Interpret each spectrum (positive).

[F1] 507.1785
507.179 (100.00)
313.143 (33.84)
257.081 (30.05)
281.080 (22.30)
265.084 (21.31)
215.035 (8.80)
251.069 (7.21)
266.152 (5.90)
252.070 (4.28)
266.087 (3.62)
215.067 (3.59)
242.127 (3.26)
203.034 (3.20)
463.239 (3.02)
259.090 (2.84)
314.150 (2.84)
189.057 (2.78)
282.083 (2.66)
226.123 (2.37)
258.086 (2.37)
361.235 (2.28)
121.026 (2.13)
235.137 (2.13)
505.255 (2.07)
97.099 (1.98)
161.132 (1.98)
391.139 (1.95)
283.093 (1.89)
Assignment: Ion formula probably C30H28NaO6+. A better scan would help confirm this. Retention time: 499 s.

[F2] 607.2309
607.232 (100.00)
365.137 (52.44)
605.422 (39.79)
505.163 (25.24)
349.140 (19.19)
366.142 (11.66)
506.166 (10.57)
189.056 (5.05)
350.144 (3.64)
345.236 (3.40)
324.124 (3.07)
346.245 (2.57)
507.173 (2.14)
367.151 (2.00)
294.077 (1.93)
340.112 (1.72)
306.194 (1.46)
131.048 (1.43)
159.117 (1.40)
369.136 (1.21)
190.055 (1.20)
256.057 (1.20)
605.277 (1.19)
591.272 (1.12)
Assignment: Ion formula probably C35H36NaO8+. Retention time: 500 s.
Chance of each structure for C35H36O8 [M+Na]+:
  COc1ccc2ccc(=O)oc2c1C=CC1(C)CC2CC(C)(C)Oc3c2c(c2ccc(=O)oc2c3C(C)(C)C=CCO)O1 (in silico), p=0.13
  not listed, p=0.87

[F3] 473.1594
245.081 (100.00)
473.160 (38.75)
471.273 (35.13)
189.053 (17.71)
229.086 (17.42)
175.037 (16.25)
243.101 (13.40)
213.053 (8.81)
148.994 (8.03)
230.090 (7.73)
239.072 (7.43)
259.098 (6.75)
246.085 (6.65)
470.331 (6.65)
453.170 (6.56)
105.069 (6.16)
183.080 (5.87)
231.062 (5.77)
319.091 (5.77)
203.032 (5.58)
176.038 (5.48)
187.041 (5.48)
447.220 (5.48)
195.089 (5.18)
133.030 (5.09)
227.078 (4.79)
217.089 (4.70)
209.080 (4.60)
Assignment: Peaks explained: 245.081 C14H13O4+, 189.053 C11H9O3+. Ion formula probably C28H25O7+. Retention time: 503 s.

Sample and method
Species: Citrus sinensis
Acquired on: maXis 4G
Preparation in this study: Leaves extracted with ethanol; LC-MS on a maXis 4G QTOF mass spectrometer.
Material: leaf
Extract: ethanol
Method: maXis 4G LC-MS
Project: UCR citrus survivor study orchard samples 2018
